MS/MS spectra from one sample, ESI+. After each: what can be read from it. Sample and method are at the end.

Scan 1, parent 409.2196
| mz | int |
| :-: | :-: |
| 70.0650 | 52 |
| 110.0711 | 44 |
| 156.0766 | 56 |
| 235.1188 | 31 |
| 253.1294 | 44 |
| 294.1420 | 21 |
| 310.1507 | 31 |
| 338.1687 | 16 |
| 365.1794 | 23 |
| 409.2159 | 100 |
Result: Ranked ion formulas (unconfirmed): C18H29N6O5+ (88% of fragment height). Top candidate: [M+H]+ of C18H28N6O5. If C18H29N6O5+: assigned ions: 310.1507 C13H20N5O4+, 253.1294 C11H17N4O3+, 235.1188 C11H15N4O2+, 156.0766 C6H10N3O2+, 110.0711 C5H8N3+, 70.0650 C4H8N+. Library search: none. tR 157 s.

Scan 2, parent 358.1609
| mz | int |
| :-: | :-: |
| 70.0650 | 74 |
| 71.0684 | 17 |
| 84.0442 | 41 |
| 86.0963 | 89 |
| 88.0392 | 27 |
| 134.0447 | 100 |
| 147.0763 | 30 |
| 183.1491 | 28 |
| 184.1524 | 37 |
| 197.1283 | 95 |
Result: Ion C15H24N3O7+, likely [M+H]+ of C15H23N3O7; structure open. tR 119 s.
Peak formulas, by exact mass: 70.0650 = C4H8N+; 84.0442 = C4H6NO+; 86.0963 = C5H12N+; 88.0392 = C3H6NO2+; 134.0447 = C4H8NO4+; 147.0763 = C5H11N2O3+; 183.1491 = C10H19N2O+; 197.1283 = C10H17N2O2+

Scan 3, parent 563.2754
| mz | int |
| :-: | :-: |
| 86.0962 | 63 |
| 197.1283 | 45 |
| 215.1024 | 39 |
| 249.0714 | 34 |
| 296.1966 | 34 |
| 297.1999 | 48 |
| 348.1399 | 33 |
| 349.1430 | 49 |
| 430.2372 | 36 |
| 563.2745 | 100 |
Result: Ion C23H40N5O11+, likely [M+H]+ of C23H39N5O11; structure open. The selected precursor is its M+1 isotope peak. tR 104 s.

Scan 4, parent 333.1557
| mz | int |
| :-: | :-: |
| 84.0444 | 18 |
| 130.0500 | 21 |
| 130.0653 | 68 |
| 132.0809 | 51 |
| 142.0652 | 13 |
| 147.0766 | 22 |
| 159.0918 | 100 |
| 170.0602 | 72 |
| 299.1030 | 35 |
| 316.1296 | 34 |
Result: Tentatively tryptophylglutamine, NC(=O)CCC(NC(=O)C(N)Cc1c[nH]c2ccccc12)C(=O)O or a related isomer (C16H20N4O4, [M+H]+). tR 158 s.
Structure candidates for C16H20N4O4 [M+H]+, most likely first: tryptophylglutamine, NC(=O)CCC(NC(=O)C(N)Cc1c[nH]c2ccccc12)C(=O)O (0.64); none of these (0.36)
Peak formulas, by exact mass: 84.0444 = C4H6NO+; 130.0500 = C5H8NO3+; 130.0653 = C9H8N+; 132.0809 = C9H10N+; 142.0652 = C10H8N+; 147.0766 = C5H11N2O3+; 159.0918 = C10H11N2+; 170.0602 = C11H8NO+; 316.1296 = C16H18N3O4+

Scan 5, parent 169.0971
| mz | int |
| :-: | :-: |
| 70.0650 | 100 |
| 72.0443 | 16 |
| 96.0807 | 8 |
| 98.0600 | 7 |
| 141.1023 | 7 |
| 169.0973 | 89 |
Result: Likely Cyclo(-Ala-Pro), CC1N=C(O)C2CCCN2C1=O (C8H12N2O2, [M+H]+). tR 132 s.
Structure candidates for C8H12N2O2 [M+H]+, most likely first: Cyclo(-Ala-Pro), CC1N=C(O)C2CCCN2C1=O (0.71); none of these (0.29)
Peak formulas, by exact mass: 70.0650 = C4H8N+ pyrrolinium (proline/pyrrolidine immonium); 72.0443 = C3H6NO+; 96.0807 = C6H10N+; 98.0600 = C5H8NO+; 141.1023 = C7H13N2O+; 169.0973 = C8H13N2O2+ (precursor)

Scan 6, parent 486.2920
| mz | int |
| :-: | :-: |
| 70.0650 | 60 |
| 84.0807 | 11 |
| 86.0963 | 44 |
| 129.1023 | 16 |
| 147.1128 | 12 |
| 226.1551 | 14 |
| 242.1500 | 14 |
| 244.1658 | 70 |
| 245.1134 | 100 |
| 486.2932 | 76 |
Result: By mass alone: 147.1128 C6H15N2O2+, 129.1023 C6H13N2O+, 86.0963 C5H12N+, 84.0807 C5H10N+, 70.0650 C4H8N+. Ranked ion formulas (unconfirmed): C22H40N5O7+ (97% of fragment height). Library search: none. tR 93 s.

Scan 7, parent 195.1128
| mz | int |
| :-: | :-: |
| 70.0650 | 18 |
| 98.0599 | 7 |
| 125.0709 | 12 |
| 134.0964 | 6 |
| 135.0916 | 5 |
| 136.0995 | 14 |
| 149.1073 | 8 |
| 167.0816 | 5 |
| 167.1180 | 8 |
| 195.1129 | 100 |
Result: Ion C10H15N2O2+, likely [M+H]+ of C10H14N2O2; structure open. tR 143 s.
Structure candidates for C10H14N2O2 [M+H]+, most likely first: O=C1C2CCCN2C(=O)C2CCCN12 (0.39); none of these (0.61)
Peak formulas, by exact mass: 70.0650 = C4H8N+; 98.0599 = C5H8NO+; 125.0709 = C6H9N2O+; 134.0964 = C9H12N+; 135.0916 = C8H11N2+; 136.0995 = C8H12N2+•; 149.1073 = C9H13N2+; 167.0816 = C8H11N2O2+; 167.1180 = C9H15N2O+; 195.1129 = C10H15N2O2+ (precursor)

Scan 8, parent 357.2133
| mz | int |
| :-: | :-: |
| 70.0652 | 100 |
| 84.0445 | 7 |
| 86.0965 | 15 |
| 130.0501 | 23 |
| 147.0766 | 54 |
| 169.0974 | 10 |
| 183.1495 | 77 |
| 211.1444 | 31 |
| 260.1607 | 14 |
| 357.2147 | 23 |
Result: Tentatively Ile-Pro-Gln, CCC(C)C(N)C(=O)N1CCCC1C(=O)NC(CCC(N)=O)C(=O)O or a related isomer (C16H28N4O5, [M+H]+). tR 121 s.
Structure candidates for C16H28N4O5 [M+H]+, most likely first: Leu-Pro-Gln, CC(C)CC(N)C(=O)N1CCCC1C(=O)NC(CCC(N)=O)C(=O)O (0.24); Ile-Pro-Gln, CCC(C)C(N)C(=O)N1CCCC1C(=O)NC(CCC(N)=O)C(=O)O (0.15); none of these (0.61)
Peak formulas, by exact mass: 70.0652 = C4H8N+; 84.0445 = C4H6NO+; 86.0965 = C5H12N+; 130.0501 = C5H8NO3+; 147.0766 = C5H11N2O3+; 169.0974 = C8H13N2O2+; 183.1495 = C10H19N2O+; 211.1444 = C11H19N2O2+; 260.1607 = C11H22N3O4+; 357.2147 = C16H29N4O5+ (precursor)

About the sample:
Sample origin: Bifidobacterium longum
Instrument: Orbitrap Fusion Lumos
Preparation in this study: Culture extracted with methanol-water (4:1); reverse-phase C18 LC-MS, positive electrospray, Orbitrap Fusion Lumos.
This injection: material: culture; method: C18 reverse phase, positive ESI, Orbitrap Fusion Lumos; time: 8 hours; extract: methanol-water (4:1); treatment: GR-7 (bile salt hydrolase inhibitor) with cholic acid and deoxycholic acid
Project: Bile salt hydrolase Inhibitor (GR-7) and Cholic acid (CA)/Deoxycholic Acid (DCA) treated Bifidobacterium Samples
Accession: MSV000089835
